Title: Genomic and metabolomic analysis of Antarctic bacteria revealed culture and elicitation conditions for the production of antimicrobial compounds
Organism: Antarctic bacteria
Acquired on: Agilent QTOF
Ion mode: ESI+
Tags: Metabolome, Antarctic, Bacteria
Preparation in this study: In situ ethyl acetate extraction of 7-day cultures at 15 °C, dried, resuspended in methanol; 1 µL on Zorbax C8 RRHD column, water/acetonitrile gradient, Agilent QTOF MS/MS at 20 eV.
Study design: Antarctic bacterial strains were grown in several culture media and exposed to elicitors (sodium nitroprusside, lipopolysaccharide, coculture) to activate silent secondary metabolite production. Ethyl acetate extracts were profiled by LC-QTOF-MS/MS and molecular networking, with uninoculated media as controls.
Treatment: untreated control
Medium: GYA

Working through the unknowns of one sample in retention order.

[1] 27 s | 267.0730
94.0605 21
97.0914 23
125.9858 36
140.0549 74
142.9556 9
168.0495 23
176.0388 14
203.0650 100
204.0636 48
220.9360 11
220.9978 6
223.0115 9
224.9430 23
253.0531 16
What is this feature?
Formula candidates: C8H16N2O6P+ 0.10.

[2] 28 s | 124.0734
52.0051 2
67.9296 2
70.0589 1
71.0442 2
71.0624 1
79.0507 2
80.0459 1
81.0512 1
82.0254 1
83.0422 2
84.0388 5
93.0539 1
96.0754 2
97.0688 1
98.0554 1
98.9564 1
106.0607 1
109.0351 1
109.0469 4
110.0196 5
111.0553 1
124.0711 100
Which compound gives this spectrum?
Low-mass fragments fit 93.0539 C3H9O3+.

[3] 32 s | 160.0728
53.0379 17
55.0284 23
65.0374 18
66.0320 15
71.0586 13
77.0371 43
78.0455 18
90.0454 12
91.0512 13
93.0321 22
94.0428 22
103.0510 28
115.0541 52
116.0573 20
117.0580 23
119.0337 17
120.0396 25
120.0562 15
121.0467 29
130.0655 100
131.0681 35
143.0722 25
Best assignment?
Tentative composition C8H11NNaO+. A better scan would help confirm this.

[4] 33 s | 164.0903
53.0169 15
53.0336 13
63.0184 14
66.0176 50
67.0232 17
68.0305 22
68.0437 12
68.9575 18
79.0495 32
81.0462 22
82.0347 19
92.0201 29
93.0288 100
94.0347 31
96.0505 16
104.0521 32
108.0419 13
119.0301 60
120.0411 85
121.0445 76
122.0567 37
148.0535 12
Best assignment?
Tentative composition C6H14NO4+. Possibly formed in the source. Much of the strong signal is not assigned to this ion.

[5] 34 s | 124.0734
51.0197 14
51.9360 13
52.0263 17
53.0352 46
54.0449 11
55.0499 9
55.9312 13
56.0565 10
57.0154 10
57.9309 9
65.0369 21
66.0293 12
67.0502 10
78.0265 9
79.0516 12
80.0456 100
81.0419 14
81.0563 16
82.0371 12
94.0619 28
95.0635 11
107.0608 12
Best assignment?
Neutral losses: CH2O to 94.0619, CH3NO to 79.0516.

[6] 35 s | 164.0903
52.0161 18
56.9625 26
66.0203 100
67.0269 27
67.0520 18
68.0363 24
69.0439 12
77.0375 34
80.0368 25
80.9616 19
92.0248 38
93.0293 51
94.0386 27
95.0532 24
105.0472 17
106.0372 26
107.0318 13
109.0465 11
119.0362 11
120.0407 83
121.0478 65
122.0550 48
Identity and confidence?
Tentative composition C6H14NO4+. Possibly formed in the source. Much of the strong signal is not assigned to this ion.

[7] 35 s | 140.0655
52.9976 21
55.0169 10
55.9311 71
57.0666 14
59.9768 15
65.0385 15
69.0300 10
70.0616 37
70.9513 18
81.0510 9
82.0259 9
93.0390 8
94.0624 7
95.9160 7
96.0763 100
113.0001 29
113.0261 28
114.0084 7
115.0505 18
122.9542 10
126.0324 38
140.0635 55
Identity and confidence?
Neutral losses: CO2 to 96.0763. Low-mass fragments fit 65.0385 C5H5+.

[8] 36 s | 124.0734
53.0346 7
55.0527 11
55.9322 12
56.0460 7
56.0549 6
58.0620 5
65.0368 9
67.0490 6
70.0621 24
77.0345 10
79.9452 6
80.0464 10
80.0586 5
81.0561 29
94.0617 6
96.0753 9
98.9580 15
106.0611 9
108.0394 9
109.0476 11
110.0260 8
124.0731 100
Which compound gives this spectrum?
Low-mass fragments fit 55.0527 C4H7+.

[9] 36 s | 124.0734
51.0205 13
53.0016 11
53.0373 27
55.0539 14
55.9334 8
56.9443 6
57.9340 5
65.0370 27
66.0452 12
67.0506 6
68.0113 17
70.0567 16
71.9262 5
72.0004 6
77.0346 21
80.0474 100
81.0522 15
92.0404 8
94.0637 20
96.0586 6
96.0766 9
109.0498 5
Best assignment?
Neutral losses: CH2O to 94.0637, C4H8 to 68.0113. Low-mass fragments fit 68.0113 C3H2NO+, 55.0539 C4H7+.

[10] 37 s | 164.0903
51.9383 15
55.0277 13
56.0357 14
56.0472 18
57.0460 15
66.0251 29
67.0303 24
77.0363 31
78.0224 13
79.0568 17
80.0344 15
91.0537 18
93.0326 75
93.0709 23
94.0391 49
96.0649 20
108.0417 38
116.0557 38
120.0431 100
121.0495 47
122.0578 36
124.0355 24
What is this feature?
Low-mass fragments fit 67.0303 C3H3N2+, 57.0460 C2H5N2+, 55.0277 C2H3N2+.

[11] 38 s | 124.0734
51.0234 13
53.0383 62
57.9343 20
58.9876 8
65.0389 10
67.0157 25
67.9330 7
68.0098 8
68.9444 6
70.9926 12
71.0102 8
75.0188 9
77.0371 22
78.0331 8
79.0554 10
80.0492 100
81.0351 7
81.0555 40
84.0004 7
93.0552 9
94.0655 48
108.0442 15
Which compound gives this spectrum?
No annotation.

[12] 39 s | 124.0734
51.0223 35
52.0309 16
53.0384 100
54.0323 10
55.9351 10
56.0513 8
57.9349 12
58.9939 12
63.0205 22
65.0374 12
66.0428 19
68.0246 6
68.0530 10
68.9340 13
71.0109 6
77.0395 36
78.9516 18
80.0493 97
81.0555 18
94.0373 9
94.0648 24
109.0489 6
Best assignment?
Low-mass fragments fit 80.0493 C5H6N+, 54.0323 C3H4N+.

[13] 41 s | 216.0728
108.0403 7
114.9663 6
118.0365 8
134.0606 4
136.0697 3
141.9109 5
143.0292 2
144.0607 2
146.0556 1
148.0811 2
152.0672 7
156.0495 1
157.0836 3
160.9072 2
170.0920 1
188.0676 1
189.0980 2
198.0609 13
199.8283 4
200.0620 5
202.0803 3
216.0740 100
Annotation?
Neutral losses: H2O to 198.0609.

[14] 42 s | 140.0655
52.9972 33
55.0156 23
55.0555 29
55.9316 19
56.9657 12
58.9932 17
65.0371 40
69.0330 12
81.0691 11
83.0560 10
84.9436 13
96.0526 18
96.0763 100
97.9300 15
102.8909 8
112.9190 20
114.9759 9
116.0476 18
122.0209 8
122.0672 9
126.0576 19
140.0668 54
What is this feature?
Neutral losses: CO2 to 96.0763.

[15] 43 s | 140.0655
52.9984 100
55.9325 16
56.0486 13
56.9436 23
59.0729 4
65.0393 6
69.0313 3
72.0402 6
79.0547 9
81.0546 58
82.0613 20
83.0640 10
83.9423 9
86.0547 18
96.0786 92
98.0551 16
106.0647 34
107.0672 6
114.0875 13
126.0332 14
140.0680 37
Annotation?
Neutral losses: C2H2O to 98.0551. Low-mass fragments fit 79.0547 C6H7+, 65.0393 C5H5+, 56.0486 C3H6N+.

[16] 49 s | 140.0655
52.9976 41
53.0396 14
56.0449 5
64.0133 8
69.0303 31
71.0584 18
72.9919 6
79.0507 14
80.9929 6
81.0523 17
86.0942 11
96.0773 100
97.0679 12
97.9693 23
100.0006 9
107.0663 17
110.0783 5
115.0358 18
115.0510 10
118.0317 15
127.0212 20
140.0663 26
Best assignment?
No annotation.

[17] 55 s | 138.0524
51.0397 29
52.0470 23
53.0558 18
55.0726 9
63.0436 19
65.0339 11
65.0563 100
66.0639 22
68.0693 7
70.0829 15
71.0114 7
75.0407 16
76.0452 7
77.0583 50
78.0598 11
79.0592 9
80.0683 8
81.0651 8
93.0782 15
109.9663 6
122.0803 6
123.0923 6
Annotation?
Low-mass fragments fit 77.0583 C3H9O2+, 71.0114 C3H3O2+, 63.0436 C2H7O2+.

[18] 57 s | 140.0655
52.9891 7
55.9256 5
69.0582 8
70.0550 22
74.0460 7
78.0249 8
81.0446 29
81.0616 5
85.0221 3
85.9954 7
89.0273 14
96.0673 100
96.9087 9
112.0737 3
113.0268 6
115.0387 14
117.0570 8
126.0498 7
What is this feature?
Unassigned.

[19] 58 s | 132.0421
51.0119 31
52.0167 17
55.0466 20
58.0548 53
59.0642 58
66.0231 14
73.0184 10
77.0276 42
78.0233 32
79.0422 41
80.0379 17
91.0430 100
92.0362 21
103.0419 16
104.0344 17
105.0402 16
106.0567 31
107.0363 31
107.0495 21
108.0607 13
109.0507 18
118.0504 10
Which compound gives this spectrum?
Tentative composition C6H7NNaO+. Another ion of the same compound would help confirm this. Much of the strong signal is not assigned to this ion.

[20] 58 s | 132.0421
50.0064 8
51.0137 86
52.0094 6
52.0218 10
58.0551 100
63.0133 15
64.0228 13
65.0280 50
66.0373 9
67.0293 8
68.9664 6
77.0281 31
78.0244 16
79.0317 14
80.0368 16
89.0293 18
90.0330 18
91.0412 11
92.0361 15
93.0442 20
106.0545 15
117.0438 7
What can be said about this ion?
Tentative composition C6H7NNaO+. Another ion of the same compound would help confirm this. Much of the strong signal is not assigned to this ion.

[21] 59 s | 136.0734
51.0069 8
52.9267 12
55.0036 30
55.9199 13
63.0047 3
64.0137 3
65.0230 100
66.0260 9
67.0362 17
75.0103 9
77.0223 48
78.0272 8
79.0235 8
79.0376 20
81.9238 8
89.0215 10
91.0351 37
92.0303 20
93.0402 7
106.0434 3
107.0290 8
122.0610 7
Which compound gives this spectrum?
Likely formula C6H11NO ([M+Na]+, ion C6H11NNaO+). Another ion of the same compound would help confirm this. Confidence 0.79.

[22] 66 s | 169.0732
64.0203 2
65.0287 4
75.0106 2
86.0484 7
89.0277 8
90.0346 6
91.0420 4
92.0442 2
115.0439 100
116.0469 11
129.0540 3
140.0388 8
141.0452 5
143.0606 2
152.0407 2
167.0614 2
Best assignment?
The ion is C11H9N2+.
